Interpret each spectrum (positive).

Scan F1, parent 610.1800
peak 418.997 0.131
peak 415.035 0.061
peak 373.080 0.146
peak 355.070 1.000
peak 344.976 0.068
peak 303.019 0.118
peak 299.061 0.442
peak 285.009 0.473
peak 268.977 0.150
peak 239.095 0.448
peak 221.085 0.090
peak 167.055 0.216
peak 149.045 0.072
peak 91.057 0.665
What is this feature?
Likely siloxane background ion. Elutes at 735 s.

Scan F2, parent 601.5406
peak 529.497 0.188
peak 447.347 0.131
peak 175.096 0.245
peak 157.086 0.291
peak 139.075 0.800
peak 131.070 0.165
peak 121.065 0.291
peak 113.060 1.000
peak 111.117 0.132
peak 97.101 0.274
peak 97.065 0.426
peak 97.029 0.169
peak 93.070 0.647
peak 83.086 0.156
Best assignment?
Tentative formulas, best first: C36H73O6+, score 0.89. The first would be C36H72O6 as [M+H]+. Under C36H73O6+: fragment formulas: 529.497 C36H65O2+, 175.096 C8H15O4+, 157.086 C8H13O3+, 139.075 C8H11O2+, 131.070 C6H11O3+, 121.065 C8H9O+, 113.060 C6H9O2+, 111.117 C8H15+, 97.101 C7H13+, 97.065 C6H9O+, 97.029 C5H5O2+, 93.070 C7H9+, 83.086 C6H11+. Elutes at 725 s.

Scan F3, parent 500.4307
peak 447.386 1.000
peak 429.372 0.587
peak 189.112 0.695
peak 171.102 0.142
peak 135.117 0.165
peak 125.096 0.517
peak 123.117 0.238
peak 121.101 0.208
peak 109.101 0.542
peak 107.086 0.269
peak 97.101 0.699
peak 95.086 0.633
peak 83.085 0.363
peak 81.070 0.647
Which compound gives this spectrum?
Ion formula probably C29H58NO5+. Elutes at 717 s.
Peak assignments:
- m/z 429.372 C29H49O2+ (loss of H9NO3)
- m/z 189.112 C9H17O4+
- m/z 171.102 C9H15O3+
- m/z 135.117 C10H15+
- m/z 125.096 C8H13O+
- m/z 123.117 C9H15+
- m/z 121.101 C9H13+
- m/z 109.101 C8H13+
- m/z 107.086 C8H11+
- m/z 97.101 C7H13+
- m/z 95.086 C7H11+
- m/z 83.085 C6H11+
- m/z 81.070 C6H9+

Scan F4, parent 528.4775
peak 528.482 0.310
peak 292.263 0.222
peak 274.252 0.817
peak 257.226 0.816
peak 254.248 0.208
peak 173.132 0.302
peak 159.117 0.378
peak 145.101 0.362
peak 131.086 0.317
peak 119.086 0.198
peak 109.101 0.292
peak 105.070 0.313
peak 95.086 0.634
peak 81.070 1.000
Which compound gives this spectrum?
Ion formula probably C35H62NO2+. Elutes at 710 s.
Peak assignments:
- m/z 528.482 precursor
- m/z 292.263 C19H34NO+
- m/z 274.252 C19H32N+
- m/z 257.226 C19H29+
- m/z 254.248 C16H32NO+
- m/z 173.132 C13H17+
- m/z 159.117 C12H15+
- m/z 145.101 C11H13+
- m/z 131.086 C10H11+
- m/z 119.086 C9H11+
- m/z 109.101 C8H13+
- m/z 105.070 C8H9+
- m/z 95.086 C7H11+
- m/z 81.070 C6H9+

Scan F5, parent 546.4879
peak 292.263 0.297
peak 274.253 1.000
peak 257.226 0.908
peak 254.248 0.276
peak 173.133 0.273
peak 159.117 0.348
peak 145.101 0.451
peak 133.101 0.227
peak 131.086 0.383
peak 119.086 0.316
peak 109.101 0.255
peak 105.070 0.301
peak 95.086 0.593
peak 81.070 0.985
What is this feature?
Composition C35H64NO3+; not identified further. Elutes at 709 s.
Peak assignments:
- m/z 292.263 C19H34NO+
- m/z 274.253 C19H32N+
- m/z 257.226 C19H29+
- m/z 254.248 C16H32NO+
- m/z 173.133 C13H17+
- m/z 159.117 C12H15+
- m/z 145.101 C11H13+
- m/z 133.101 C10H13+
- m/z 131.086 C10H11+
- m/z 119.086 C9H11+
- m/z 109.101 C8H13+
- m/z 105.070 C8H9+
- m/z 95.086 C7H11+
- m/z 81.070 C6H9+

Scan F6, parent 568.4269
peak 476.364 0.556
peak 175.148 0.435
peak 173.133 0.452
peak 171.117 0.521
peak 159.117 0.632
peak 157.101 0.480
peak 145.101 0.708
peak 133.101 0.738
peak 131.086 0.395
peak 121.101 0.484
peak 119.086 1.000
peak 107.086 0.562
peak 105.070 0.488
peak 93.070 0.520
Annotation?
By mass alone: 173.133 C13H17+, 171.117 C13H15+, 159.117 C12H15+, 157.101 C12H13+, 145.101 C11H13+, 133.101 C10H13+, 131.086 C10H11+, 121.101 C9H13+, 119.086 C9H11+, 107.086 C8H11+, 105.070 C8H9+, 93.070 C7H9+. Tentative formulas, best first: C38H54N3O+, score 0.12. Elutes at 713 s.

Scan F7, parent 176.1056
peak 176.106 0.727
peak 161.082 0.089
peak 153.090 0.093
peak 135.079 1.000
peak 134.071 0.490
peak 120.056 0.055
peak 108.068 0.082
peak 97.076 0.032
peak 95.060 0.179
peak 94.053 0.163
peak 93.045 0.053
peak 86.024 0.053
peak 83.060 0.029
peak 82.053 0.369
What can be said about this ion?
By mass alone: 161.082 C8H9N4+, 134.071 C7H8N3+, 120.056 C6H6N3+. Elutes at 736 s.

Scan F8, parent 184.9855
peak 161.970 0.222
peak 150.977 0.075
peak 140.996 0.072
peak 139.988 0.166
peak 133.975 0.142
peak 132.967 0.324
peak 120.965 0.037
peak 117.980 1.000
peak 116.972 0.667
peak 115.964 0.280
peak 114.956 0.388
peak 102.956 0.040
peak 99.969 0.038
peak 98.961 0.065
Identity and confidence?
Likely inorganic or metal-containing ion. Elutes at 728 s.

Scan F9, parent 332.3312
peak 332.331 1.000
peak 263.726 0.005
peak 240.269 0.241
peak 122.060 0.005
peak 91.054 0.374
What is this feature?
Tentatively Benzyl-dimethyl-tetradecylammonium, CCCCCCCCCCCCCC[N+](C)(C)Cc1ccccc1 or a related isomer (C23H42N, [M]+). Likely class: Benzene and substituted derivatives. Elutes at 743 s.
Peak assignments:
- m/z 332.331 precursor
- m/z 240.269 C16H34N+ (loss of C7H8)
- m/z 91.054 C7H7+
Ranked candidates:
- Benzyl-dimethyl-tetradecylammonium, CCCCCCCCCCCCCC[N+](C)(C)Cc1ccccc1 as [M]+ (0.58)
- Piptamine(antibiotic), CCCCCCCCCCCCCCCN(C)Cc1ccccc1 as [M+H]+ (0.04)
- N-benzyl-14-methylpentadecan-1-amine, CC(C)CCCCCCCCCCCCCNCc1ccccc1 as [M+H]+ (0.03)
- other (0.35)

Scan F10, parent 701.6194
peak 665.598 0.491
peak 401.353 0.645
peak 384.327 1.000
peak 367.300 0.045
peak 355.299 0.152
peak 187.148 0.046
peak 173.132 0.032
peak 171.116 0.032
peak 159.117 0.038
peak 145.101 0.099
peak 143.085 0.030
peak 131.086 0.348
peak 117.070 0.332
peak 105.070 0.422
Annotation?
Tentatively CCCCCCC(O)CCCCCCCCCCC(=O)NCc1cccc(CNC(=O)CCCCCCCCCCC(O)CCCCCC)c1 or a related isomer (C44H80N2O4, [M+H]+). Likely class: Fatty Acyls. Elutes at 725 s.
Peak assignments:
- m/z 665.598 C44H77N2O2+ (loss of 2 H2O)
- m/z 401.353 C26H45N2O+
- m/z 384.327 C26H42NO+
- m/z 367.300 C26H39O+
- m/z 355.299 C25H39O+
- m/z 187.148 C14H19+
- m/z 145.101 C11H13+
- m/z 131.086 C10H11+
- m/z 117.070 C9H9+
- m/z 105.070 C8H9+
Ranked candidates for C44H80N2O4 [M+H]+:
- CCCCCCC(O)CCCCCCCCCCC(=O)NCc1cccc(CNC(=O)CCCCCCCCCCC(O)CCCCCC)c1 (0.53)
- other (0.47)

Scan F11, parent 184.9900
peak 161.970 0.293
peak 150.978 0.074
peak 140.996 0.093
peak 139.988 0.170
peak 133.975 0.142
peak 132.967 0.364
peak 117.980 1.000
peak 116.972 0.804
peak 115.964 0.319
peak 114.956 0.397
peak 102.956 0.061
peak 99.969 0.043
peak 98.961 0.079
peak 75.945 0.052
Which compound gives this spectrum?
Likely inorganic or metal-containing ion. Elutes at 722 s.

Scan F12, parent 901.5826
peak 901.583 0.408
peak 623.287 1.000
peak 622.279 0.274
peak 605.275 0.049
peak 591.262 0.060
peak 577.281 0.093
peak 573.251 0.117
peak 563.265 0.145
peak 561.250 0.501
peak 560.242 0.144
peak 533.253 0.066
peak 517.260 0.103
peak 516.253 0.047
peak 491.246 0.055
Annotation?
Ion C56H77N4O6+, likely [M+H]+ of C56H76N4O6; structure open. Likely class: Tetrapyrroles and derivatives. Elutes at 717 s.
Peak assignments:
- m/z 901.583 precursor
- m/z 623.287 C36H39N4O6+
- m/z 622.279 C36H38N4O6+•
- m/z 605.275 C36H37N4O5+
- m/z 577.281 C35H37N4O4+
- m/z 573.251 C35H33N4O4+
- m/z 563.265 C34H35N4O4+
- m/z 561.250 C34H33N4O4+
- m/z 491.246 C31H31N4O2+

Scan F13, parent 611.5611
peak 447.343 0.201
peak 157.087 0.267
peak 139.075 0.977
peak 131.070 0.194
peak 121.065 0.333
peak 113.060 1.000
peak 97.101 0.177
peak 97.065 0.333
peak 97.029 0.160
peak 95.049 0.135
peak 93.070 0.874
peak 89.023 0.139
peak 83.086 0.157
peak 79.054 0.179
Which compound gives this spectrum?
Tentative formulas, best first: C38H75O5+, score 0.89. The first would be C38H74O5 as [M+H]+. Under C38H75O5+: peaks explained: 157.087 C8H13O3+, 139.075 C8H11O2+, 131.070 C6H11O3+, 121.065 C8H9O+, 113.060 C6H9O2+, 97.101 C7H13+, 97.065 C6H9O+, 97.029 C5H5O2+, 95.049 C6H7O+, 93.070 C7H9+, 89.023 C3H5O3+, 83.086 C6H11+, 79.054 C6H7+. Elutes at 705 s.

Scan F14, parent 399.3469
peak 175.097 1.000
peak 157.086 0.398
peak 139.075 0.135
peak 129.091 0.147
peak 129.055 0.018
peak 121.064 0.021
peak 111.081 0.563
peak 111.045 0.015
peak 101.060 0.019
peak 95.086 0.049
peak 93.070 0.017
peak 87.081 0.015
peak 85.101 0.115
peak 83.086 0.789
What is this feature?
Tentatively 10-O-(2-ethylbutyl) 1-O-octyl decanedioate, CCCCCCCCOC(=O)CCCCCCCCC(=O)OCC(CC)CC or a related isomer (C24H46O4, [M+H]+). Likely class: Fatty Acyls. Elutes at 735 s.
Peak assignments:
- m/z 175.097 C8H15O4+
- m/z 157.086 C8H13O3+
- m/z 139.075 C8H11O2+
- m/z 129.091 C7H13O2+
- m/z 111.081 C7H11O+
- m/z 95.086 C7H11+
- m/z 85.101 C6H13+
- m/z 83.086 C6H11+

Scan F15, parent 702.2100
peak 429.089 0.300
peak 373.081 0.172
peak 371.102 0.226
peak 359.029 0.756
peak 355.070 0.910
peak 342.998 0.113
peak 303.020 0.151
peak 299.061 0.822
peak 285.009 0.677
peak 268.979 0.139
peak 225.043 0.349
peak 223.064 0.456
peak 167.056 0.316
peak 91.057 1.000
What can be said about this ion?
Likely siloxane background ion. Elutes at 719 s.

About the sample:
Source given for the study: environmental samples
Acquired on: Q Exactive
Study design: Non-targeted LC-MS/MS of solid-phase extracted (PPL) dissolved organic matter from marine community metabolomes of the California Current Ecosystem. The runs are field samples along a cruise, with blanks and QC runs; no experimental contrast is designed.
Material: seawater dissolved organic matter
Extract: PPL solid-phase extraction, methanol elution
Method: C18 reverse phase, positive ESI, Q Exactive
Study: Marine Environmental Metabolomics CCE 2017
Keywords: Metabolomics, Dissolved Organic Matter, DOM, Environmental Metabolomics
